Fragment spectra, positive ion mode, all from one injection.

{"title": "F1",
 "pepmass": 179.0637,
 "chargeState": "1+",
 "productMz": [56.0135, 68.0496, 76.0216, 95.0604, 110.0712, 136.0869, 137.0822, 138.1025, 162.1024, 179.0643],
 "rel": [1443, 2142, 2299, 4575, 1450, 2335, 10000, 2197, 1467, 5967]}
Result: Small ions: 95.0604 C5H7N2+, 68.0496 C4H6N+. No confident formula. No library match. RT 259 s.

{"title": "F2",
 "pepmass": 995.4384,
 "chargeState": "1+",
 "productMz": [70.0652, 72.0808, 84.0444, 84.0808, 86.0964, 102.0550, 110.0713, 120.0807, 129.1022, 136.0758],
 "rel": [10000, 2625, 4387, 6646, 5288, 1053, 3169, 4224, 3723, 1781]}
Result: Small ions: 136.0758 C8H10NO+, 129.1022 C6H13N2O+, 120.0807 C8H10N+, 110.0713 C5H8N3+, 102.0550 C4H8NO2+, 86.0964 C5H12N+, 84.0808 C5H10N+, 84.0444 C4H6NO+, 72.0808 C4H10N+, 70.0652 C4H8N+. Often a marker: 136.0758 (tyrosine immonium), 120.0807 (phenylalanine immonium), 110.0713 (histidine immonium); isomers are possible. No confident formula. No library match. RT 362 s.

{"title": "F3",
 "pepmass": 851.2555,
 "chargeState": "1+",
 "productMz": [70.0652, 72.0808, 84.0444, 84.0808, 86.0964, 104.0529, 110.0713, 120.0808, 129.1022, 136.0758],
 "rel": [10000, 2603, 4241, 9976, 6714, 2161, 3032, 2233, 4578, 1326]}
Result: Small ions: 136.0758 C8H10NO+, 129.1022 C6H13N2O+, 120.0808 C8H10N+, 110.0713 C5H8N3+, 86.0964 C5H12N+, 84.0808 C5H10N+, 84.0444 C4H6NO+, 72.0808 C4H10N+, 70.0652 C4H8N+. Often a marker: 120.0808 (phenylalanine immonium), 110.0713 (histidine immonium), 86.0964 (leucine or isoleucine immonium); isomers are possible. No confident formula. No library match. RT 364 s.

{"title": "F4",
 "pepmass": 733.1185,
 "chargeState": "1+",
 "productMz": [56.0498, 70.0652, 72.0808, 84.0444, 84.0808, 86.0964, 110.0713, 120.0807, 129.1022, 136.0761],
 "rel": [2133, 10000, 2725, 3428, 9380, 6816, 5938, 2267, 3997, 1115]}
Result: Small ions: 136.0761 C8H10NO+, 129.1022 C6H13N2O+, 120.0807 C8H10N+, 110.0713 C5H8N3+, 86.0964 C5H12N+, 84.0808 C5H10N+, 84.0444 C4H6NO+, 72.0808 C4H10N+, 70.0652 C4H8N+, 56.0498 C3H6N+. Often a marker: 120.0807 (phenylalanine immonium), 110.0713 (histidine immonium), 86.0964 (leucine or isoleucine immonium); isomers are possible. No confident formula. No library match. RT 365 s.

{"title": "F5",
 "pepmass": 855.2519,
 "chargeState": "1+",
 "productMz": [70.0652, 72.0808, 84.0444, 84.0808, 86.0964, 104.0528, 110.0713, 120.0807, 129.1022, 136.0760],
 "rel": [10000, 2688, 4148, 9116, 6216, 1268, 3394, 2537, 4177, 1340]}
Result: Small ions: 136.0760 C8H10NO+, 129.1022 C6H13N2O+, 120.0807 C8H10N+, 110.0713 C5H8N3+, 86.0964 C5H12N+, 84.0808 C5H10N+, 84.0444 C4H6NO+, 72.0808 C4H10N+, 70.0652 C4H8N+. Often a marker: 120.0807 (phenylalanine immonium), 110.0713 (histidine immonium), 86.0964 (leucine or isoleucine immonium); isomers are possible. No confident formula. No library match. RT 367 s.

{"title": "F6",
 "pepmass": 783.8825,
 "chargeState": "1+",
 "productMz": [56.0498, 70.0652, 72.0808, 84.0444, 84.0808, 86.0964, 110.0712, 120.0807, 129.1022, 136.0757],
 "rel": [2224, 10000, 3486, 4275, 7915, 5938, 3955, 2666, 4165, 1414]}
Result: Small ions: 136.0757 C8H10NO+, 129.1022 C6H13N2O+, 120.0807 C8H10N+, 110.0712 C5H8N3+, 86.0964 C5H12N+, 84.0808 C5H10N+, 84.0444 C4H6NO+, 72.0808 C4H10N+, 70.0652 C4H8N+, 56.0498 C3H6N+. Often a marker: 120.0807 (phenylalanine immonium), 110.0712 (histidine immonium), 86.0964 (leucine or isoleucine immonium); isomers are possible. No confident formula. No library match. RT 369 s.

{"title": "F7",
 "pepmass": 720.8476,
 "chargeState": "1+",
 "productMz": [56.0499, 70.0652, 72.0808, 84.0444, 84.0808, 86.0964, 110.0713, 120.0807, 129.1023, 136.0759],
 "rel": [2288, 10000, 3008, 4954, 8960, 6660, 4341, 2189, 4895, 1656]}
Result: Small ions: 136.0759 C8H10NO+, 129.1023 C6H13N2O+, 120.0807 C8H10N+, 110.0713 C5H8N3+, 86.0964 C5H12N+, 84.0808 C5H10N+, 84.0444 C4H6NO+, 72.0808 C4H10N+, 70.0652 C4H8N+, 56.0499 C3H6N+. Often a marker: 136.0759 (tyrosine immonium), 120.0807 (phenylalanine immonium), 110.0713 (histidine immonium); isomers are possible. No confident formula. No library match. RT 370 s.

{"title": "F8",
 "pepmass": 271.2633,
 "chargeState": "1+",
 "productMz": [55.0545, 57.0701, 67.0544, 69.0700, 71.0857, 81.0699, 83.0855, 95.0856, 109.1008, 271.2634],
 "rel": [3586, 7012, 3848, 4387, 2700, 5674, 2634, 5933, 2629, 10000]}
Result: Small ions: 83.0855 C6H11+, 71.0857 C5H11+, 69.0700 C5H9+, 67.0544 C5H7+, 57.0701 C4H9+, 55.0545 C4H7+. No confident formula. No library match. RT 445 s.

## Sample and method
Organism: Mus musculus
Mass spectrometer: Q Exactive
Study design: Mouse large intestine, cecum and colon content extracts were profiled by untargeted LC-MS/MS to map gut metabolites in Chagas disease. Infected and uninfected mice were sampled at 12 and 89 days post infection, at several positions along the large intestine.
Health: healthy
Treatment: uninfected control
Time: 12 days post infection
Material: large intestine tissue
Method: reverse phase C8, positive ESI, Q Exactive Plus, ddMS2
Setting: 7.5 cm from anus
Data set: Mice GIMap Large-Intestine Positive
Accession: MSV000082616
